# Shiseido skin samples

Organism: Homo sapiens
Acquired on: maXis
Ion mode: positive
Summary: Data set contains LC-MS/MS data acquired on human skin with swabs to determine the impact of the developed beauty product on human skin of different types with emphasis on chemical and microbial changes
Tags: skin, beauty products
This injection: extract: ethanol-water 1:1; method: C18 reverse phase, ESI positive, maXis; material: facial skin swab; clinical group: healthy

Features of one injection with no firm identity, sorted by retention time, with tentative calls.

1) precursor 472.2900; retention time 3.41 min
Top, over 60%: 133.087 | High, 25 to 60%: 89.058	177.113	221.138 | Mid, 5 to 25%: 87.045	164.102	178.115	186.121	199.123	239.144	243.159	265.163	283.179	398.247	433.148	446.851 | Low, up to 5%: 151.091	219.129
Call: Small ions: 89.058 C4H9O2+, 87.045 C4H7O2+.

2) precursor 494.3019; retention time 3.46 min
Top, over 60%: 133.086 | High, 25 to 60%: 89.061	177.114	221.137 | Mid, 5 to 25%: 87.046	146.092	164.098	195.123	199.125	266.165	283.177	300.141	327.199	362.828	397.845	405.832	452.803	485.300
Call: Small ions: 89.061 C4H9O2+, 87.046 C4H7O2+.

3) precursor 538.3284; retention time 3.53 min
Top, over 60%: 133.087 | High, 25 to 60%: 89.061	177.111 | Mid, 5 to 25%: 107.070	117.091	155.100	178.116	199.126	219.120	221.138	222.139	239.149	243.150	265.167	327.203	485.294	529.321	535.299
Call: Small ions: 107.070 C4H11O3+, 89.061 C4H9O2+.

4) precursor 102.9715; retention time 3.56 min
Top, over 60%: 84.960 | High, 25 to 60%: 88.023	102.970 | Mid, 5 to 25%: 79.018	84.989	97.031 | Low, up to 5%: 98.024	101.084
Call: Reads as inorganic or metal-containing ion. A better scan would help confirm this. (p = 0.78)

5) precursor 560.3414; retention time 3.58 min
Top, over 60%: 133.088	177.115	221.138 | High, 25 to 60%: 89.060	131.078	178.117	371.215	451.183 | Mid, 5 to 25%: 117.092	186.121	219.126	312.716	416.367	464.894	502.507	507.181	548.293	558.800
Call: Small ions: 89.060 C4H9O2+.

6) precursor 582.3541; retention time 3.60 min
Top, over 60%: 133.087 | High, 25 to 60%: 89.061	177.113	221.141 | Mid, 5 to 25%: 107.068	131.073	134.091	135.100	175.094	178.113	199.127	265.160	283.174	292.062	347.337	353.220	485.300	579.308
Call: Small ions: 135.100 C6H15O3+, 89.061 C4H9O2+.

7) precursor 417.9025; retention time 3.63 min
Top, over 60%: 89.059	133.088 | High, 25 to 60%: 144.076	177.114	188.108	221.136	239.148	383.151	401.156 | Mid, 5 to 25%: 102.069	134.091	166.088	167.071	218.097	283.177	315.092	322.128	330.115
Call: Small ions: 89.059 C4H9O2+.

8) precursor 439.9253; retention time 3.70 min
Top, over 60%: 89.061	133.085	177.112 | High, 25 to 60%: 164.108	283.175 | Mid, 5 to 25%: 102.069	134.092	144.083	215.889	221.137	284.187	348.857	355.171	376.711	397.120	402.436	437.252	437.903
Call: Small ions: 89.061 C4H9O2+.

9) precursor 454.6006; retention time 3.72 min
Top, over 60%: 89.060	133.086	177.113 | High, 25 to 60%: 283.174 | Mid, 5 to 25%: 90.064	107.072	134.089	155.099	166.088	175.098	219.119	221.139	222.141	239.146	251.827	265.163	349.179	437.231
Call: Small ions: 89.060 C4H9O2+.

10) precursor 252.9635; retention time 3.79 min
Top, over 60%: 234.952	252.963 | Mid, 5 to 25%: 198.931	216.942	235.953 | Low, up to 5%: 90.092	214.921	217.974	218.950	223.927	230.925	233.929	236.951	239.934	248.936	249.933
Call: Reads as inorganic or metal-containing ion. (p = 0.80)

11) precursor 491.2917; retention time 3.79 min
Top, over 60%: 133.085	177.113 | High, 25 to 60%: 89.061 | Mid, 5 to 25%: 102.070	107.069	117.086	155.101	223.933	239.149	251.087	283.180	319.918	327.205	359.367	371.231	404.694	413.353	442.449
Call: Small ions: 107.069 C4H11O3+, 89.061 C4H9O2+.

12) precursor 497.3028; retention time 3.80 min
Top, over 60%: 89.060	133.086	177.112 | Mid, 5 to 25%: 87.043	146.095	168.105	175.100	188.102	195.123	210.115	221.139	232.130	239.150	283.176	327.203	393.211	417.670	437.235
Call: Small ions: 89.060 C4H9O2+, 87.043 C4H7O2+.

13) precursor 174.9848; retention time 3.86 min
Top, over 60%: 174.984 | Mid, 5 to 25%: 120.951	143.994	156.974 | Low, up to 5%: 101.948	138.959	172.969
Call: Reads as inorganic or metal-containing ion. A better scan would help confirm this. (p = 0.76)

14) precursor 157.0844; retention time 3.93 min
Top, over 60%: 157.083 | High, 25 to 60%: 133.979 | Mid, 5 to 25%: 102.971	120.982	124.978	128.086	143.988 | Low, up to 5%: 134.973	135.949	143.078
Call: Tentative composition C6H14NaO3+. A better scan would help confirm this.

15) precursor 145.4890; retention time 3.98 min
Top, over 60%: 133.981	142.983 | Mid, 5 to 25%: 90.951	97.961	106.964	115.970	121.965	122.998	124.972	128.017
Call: Reads as inorganic or metal-containing ion. (p = 0.80)

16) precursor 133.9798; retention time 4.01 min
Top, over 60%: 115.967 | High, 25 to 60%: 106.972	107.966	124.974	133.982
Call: Reads as inorganic or metal-containing ion. (p = 0.80)

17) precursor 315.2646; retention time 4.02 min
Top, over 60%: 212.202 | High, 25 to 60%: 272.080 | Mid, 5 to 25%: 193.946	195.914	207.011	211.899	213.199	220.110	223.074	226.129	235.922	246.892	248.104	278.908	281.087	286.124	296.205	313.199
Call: Composition C17H35N2O3+; not identified further. A better scan would help confirm this. Much of the strong signal is not assigned to this ion.

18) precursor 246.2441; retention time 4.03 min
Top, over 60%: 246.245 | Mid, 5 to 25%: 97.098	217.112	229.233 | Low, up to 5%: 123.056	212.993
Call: Tentative composition C14H32NO2+. A better scan would help confirm this.

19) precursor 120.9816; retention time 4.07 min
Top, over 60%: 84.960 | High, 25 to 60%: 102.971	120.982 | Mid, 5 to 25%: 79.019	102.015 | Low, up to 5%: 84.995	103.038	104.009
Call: Reads as inorganic or metal-containing ion. A better scan would help confirm this. (p = 0.74)

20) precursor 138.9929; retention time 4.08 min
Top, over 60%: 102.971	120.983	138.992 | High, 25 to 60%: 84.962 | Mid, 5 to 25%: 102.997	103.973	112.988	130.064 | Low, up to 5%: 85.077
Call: Probably not a sample metabolite as such: calcium adduct ion, CaCH7O5+. (p = 0.79)

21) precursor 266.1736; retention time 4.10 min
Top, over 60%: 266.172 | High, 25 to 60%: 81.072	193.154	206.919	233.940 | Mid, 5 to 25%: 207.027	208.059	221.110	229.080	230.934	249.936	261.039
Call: Tentative composition C13H25NNaO3+. Another ion of the same compound would help confirm this.

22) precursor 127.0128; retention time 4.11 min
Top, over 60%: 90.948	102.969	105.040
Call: Reads as inorganic or metal-containing ion. A better scan would help confirm this. (p = 0.63)

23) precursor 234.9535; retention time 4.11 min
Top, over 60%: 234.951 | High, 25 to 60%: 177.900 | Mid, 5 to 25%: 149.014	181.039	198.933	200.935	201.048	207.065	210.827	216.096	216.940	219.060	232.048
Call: Reads as inorganic or metal-containing ion. A better scan would help confirm this. (p = 0.76)

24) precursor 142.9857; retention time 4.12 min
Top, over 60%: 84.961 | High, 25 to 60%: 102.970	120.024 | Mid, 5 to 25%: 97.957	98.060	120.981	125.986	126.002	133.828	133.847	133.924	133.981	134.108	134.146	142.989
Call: Reads as inorganic or metal-containing ion. (p = 0.80)

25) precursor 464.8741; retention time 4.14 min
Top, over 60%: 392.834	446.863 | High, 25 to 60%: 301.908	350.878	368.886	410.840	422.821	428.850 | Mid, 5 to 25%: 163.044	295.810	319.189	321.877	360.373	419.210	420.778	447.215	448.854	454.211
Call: Losses from the precursor: H2O to 446.863, 2 H2O to 428.850, 3 H2O to 410.840.
